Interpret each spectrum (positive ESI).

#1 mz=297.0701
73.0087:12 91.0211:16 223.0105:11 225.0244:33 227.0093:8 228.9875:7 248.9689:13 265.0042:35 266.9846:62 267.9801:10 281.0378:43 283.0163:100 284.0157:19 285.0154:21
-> Likely metal adduct ion. tR 290 s.

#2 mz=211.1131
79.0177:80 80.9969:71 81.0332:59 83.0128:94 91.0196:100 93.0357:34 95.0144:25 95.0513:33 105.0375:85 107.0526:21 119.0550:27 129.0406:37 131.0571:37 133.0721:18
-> Fragments with one fitting formula: 81.0332 C5H5O+, 79.0177 C5H3O+. tR 295 s.

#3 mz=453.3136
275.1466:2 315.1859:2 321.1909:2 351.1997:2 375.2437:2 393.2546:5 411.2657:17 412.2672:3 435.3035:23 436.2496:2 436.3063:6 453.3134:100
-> Formula candidates: C26H46O4P+, score 0.89. Top candidate: [M+H]+ of C26H45O4P. If C26H46O4P+: main product ions: 435.3035 C26H44O3P+, 411.2657 C23H40O4P+, 393.2546 C23H38O3P+. Mass differences fit C3H6 to 411.2657. tR 328 s.

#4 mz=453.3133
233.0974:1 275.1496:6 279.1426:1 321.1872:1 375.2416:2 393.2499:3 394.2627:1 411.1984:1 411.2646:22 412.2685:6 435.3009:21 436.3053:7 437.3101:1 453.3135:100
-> Mass differences fit H2O to 435.3009, C3H6 to 411.2646. tR 329 s.

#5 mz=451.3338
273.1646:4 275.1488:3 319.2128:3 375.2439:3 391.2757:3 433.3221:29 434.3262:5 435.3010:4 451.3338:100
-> Formula candidates: C29H43N2O2+, score 0.59. Top candidate: [M+H]+ of C29H42N2O2. If C29H43N2O2+: assigned ions: 435.3010 C28H39N2O2+, 433.3221 C29H41N2O+. Mass differences fit H2O to 433.3221. tR 339 s.

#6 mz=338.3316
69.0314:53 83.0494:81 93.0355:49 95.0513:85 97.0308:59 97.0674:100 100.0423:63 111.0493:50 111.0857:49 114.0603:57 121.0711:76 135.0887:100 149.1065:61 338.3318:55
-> Fragments with one fitting formula: 83.0494 C5H7O+. tR 413 s.

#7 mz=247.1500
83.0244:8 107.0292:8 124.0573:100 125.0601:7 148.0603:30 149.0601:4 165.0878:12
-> No annotation. tR 424 s.

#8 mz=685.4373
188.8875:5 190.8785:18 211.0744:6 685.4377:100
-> Ion formula C42H63NaO4P+; adduct and structure open. This ion alone may not settle the call. tR 432 s.

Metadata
Instrument: impact HD
Run type: standard
Material: EKODE standard
Dataset: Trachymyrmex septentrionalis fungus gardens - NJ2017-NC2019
